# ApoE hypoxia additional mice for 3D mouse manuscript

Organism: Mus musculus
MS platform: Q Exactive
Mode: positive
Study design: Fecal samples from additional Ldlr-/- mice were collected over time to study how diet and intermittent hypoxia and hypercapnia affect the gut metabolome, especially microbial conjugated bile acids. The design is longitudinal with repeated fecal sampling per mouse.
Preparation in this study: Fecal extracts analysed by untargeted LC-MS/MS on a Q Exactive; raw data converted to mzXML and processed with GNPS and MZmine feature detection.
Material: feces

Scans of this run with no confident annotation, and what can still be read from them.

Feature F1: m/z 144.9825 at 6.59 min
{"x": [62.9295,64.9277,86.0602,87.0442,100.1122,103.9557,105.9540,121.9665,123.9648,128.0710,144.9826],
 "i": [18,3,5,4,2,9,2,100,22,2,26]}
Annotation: Reads as inorganic or metal-containing ion.

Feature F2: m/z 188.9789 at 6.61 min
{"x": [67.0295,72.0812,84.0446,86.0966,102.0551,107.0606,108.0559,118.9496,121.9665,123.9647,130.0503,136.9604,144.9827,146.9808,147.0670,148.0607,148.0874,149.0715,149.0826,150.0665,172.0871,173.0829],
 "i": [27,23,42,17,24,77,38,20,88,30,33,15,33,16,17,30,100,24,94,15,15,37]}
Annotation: No confident formula. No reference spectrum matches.

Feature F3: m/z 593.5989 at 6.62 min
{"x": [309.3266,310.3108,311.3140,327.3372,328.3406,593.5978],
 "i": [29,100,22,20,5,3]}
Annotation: Peaks explained: 327.3372 C20H43N2O+, 310.3108 C20H40NO+, 309.3266 C20H41N2+. [M+H]+ of C38H76N2O2; probably CCCCCCCCCCCCCCCCCC(=O)NCCNC(=O)CCCCCCCCCCCCCCCCC or a near isomer. Likely class: Fatty Acyls.
Chance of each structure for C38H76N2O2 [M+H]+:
  CCCCCCCCCCCCCCCCCC(=O)NCCNC(=O)CCCCCCCCCCCCCCCCC, p=75%
  something else, p=25%

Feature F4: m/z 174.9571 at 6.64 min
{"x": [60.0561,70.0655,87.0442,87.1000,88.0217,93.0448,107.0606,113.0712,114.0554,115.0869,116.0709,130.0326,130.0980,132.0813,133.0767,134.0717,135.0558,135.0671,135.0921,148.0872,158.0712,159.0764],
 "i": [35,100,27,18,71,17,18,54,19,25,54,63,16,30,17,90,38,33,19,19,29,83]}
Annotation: No confident formula. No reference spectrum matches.

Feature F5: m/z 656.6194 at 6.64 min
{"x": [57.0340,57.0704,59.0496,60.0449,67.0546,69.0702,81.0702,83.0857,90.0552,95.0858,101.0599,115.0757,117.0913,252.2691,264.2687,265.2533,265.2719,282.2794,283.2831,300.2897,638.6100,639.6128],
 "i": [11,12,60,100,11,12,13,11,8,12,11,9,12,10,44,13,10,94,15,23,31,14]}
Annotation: Losses from the precursor: H2O to 638.6100. Fragment formulas: 282.2794 C18H36NO+, 60.0449 C2H6NO+, 59.0496 C3H7O+. A weak lead: Cer 40:0;O4, C40H81NO5, [M+H]+.

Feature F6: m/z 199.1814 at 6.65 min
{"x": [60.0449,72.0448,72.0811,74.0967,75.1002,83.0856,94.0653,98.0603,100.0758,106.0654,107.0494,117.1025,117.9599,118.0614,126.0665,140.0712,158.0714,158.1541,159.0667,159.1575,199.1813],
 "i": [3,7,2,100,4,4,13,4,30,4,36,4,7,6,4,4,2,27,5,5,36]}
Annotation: Fragments: 158.1541 C9H20NO+, 107.0494 C7H7O+, 100.0758 C5H10NO+, 74.0967 C4H12N+. C11H23N2O+; most likely C11H22N2O as [M+H]+. No structure assigned. Likely class: Organic carbonic acids and derivatives.
Chance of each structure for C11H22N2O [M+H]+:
  3-cyclohexyl-1,1-diethylurea, CCN(CC)C(=O)NC1CCCCC1, p=36%
  1,1-diethyl-3-(1-methylcyclopentyl)urea, CCN(CC)C(=O)NC1(C)CCCC1, p=4%
  something else, p=60%

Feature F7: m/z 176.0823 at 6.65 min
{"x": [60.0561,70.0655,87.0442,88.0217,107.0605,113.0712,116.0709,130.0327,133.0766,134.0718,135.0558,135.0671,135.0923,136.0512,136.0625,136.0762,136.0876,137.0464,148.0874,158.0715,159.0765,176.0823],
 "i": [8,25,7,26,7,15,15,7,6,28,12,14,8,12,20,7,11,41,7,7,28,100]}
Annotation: Losses from the precursor: H2O to 158.0715, CO to 148.0874, C2H2O to 134.0718, HNCO to 133.0766. Composition C9H10N3O+; not identified further. A better scan would help confirm this.

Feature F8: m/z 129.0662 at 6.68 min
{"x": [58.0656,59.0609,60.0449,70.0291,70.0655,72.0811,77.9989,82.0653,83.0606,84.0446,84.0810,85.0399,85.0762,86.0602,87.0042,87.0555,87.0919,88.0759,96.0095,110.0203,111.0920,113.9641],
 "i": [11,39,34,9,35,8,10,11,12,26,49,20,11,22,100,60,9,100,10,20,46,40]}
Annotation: Losses from the precursor: C2H2O to 87.0555, HNCO to 86.0602, CH3NO to 84.0446, CH2O2 to 83.0606. Peaks explained: 87.0555 C3H7N2O+, 59.0609 C2H7N2+. Best ion formula, uncertain: C5H9N2O2+. Some main peaks are unassigned, so the spectrum may be mixed.

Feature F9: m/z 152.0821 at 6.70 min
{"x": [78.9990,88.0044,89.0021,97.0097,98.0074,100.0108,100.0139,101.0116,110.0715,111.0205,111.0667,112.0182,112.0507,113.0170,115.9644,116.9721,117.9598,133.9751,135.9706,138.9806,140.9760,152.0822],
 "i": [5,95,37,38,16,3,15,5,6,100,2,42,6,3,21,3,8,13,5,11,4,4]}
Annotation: Best ion formula, uncertain: C7H10N3O+. A better scan would help confirm this. Some main peaks are unassigned, so the spectrum may be mixed.

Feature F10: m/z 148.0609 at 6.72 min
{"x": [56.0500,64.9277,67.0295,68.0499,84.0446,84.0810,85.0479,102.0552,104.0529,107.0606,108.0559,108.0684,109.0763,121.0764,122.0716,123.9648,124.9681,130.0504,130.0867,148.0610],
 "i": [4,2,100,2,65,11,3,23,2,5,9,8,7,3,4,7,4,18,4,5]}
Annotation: Losses from the precursor: H2O to 130.0504, CH2O2 to 102.0552, CH2O2 + H2O to 84.0446. Peaks explained: 130.0504 C5H8NO3+, 102.0552 C4H8NO2+, 84.0446 C4H6NO+. Composition C5H10NO4+; not identified further.

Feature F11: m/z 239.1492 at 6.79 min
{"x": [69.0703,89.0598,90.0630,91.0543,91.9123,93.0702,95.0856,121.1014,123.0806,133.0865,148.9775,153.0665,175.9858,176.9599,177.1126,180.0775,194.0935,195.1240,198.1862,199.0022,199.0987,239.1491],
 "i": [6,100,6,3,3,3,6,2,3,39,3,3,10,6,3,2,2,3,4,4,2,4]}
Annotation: Fragment formulas: 133.0865 C6H13O3+, 89.0598 C4H9O2+. Tentatively pentaethylene glycol, OCCOCCOCCOCCOCCO (C10H22O6, [M+H]+). Likely class: Organooxygen compounds.
Chance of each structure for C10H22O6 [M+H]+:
  pentaethylene glycol, OCCOCCOCCOCCOCCO, p=51%
  something else, p=49%

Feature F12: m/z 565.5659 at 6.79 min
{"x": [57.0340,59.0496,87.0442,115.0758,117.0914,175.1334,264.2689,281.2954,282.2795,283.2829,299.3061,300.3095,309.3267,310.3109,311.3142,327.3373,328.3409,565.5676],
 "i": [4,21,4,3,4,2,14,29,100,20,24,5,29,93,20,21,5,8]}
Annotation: Peaks explained: 327.3373 C20H43N2O+, 310.3109 C20H40NO+, 309.3267 C20H41N2+, 299.3061 C18H39N2O+, 282.2795 C18H36NO+, 281.2954 C18H37N2+. [M+H]+ of C36H72N2O2; probably N-[2-(hexadecanoylamino)ethyl]octadecanamide, CCCCCCCCCCCCCCCCCC(=O)NCCNC(=O)CCCCCCCCCCCCCCC or a near isomer. Likely class: Fatty Acyls.
Chance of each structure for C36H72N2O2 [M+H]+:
  N-[2-(hexadecanoylamino)ethyl]octadecanamide, CCCCCCCCCCCCCCCCCC(=O)NCCNC(=O)CCCCCCCCCCCCCCC, p=72%
  something else, p=28%

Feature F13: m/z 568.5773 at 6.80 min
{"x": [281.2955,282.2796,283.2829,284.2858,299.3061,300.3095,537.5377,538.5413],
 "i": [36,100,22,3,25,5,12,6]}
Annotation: [M+NH4]+ of C35H70N2O2; a weak lead is N-[2-(hexadecanoylamino)ethyl]heptadecanamide, CCCCCCCCCCCCCCCCC(=O)NCCNC(=O)CCCCCCCCCCCCCCC or something close to it.
Chance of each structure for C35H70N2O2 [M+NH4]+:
  N-[2-(hexadecanoylamino)ethyl]heptadecanamide, CCCCCCCCCCCCCCCCC(=O)NCCNC(=O)CCCCCCCCCCCCCCC, p=60%
  something else, p=40%

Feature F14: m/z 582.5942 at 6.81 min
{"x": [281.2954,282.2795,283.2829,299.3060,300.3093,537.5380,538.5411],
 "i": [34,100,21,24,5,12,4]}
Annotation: Losses from the precursor: C2H7N to 537.5380. [M+NH4]+ of C36H72N2O2; probably N-[2-(hexadecanoylamino)ethyl]octadecanamide, CCCCCCCCCCCCCCCCCC(=O)NCCNC(=O)CCCCCCCCCCCCCCC or a near isomer.
Chance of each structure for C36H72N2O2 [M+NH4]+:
  N-[2-(hexadecanoylamino)ethyl]octadecanamide, CCCCCCCCCCCCCCCCCC(=O)NCCNC(=O)CCCCCCCCCCCCCCC, p=71%
  something else, p=29%

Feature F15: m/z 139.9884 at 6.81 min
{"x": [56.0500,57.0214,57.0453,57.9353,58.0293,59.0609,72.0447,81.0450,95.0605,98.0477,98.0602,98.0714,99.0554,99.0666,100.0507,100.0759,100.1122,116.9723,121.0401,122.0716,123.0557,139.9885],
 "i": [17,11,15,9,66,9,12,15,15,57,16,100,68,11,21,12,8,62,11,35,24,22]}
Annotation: No confident formula. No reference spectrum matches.

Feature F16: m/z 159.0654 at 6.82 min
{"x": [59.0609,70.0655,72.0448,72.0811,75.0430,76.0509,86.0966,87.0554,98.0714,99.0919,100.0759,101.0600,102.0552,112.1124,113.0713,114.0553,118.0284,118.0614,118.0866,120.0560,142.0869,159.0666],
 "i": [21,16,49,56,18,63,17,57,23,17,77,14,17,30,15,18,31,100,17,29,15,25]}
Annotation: Small ions: 120.0560 C6H6N3+, 114.0553 C5H8NO2+, 113.0713 C5H9N2O+, 102.0552 C4H8NO2+, 101.0600 C5H9O2+, 98.0714 C4H8N3+, 87.0554 C3H7N2O+. No confident formula. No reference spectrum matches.

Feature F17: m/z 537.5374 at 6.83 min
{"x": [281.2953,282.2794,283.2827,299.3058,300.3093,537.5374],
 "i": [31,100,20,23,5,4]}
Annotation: Assigned ions: 299.3058 C18H39N2O+, 282.2794 C18H36NO+, 281.2953 C18H37N2+. [M+H]+ of C34H68N2O2; a weak lead is N-[2-(hexadecanoylamino)ethyl]hexadecanamide, CCCCCCCCCCCCCCCC(=O)NCCNC(=O)CCCCCCCCCCCCCCC or something close to it.
Chance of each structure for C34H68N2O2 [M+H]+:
  N-[2-(hexadecanoylamino)ethyl]hexadecanamide, CCCCCCCCCCCCCCCC(=O)NCCNC(=O)CCCCCCCCCCCCCCC, p=68%
  something else, p=32%

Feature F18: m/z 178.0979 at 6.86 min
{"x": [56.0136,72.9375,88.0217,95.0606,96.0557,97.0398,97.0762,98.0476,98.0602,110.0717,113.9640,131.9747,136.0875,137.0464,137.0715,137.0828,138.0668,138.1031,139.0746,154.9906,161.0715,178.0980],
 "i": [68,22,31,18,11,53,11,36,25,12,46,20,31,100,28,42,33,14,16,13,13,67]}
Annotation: Losses from the precursor: NH3 to 161.0715, C2H2O to 136.0875. Best ion formula, uncertain: C9H12N3O+. This spectrum alone may not be enough to confirm it.

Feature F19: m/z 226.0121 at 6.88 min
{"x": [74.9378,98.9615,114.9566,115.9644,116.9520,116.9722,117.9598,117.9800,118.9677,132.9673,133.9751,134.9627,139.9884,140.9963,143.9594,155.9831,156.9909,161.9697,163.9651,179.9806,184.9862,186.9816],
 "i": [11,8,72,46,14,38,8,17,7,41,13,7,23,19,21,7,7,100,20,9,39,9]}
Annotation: Reads as inorganic or metal-containing ion.

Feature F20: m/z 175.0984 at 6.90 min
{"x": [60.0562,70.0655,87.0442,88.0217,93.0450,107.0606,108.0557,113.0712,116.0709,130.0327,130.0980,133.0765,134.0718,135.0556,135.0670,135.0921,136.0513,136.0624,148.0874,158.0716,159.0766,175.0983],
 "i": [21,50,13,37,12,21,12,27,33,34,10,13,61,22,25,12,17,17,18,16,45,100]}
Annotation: Losses from the precursor: NH3 to 158.0716, HCN to 148.0874. Fragment formulas: 135.0670 C6H7N4+, 134.0718 C7H8N3+, 107.0606 C6H7N2+, 70.0655 C4H8N+. Composition C9H11N4+; not identified further.

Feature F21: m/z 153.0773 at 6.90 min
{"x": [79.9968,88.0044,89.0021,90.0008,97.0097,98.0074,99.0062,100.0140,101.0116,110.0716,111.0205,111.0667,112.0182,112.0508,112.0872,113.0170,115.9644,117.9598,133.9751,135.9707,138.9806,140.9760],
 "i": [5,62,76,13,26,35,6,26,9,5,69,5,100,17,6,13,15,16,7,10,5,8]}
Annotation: Best ion formula, uncertain: C6H9N4O+. This spectrum alone may not be enough to confirm it. Some main peaks are unassigned, so the spectrum may be mixed.

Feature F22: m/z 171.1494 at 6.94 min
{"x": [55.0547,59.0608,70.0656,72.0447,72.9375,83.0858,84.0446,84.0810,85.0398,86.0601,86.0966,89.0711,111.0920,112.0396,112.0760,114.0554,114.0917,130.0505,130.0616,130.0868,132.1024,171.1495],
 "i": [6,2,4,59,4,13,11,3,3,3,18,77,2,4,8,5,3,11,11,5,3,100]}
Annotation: Losses from the precursor: C3H9N to 112.0760. Fragments: 89.0711 C3H9N2O+, 72.0447 C3H6NO+. C9H19N2O+; most likely C9H18N2O as [M+H]+. No structure assigned.
Chance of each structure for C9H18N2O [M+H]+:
  3-Cyclohexyl-1,1-dimethylurea, CN(C)C(=O)NC1CCCCC1, p=45%
  something else, p=55%
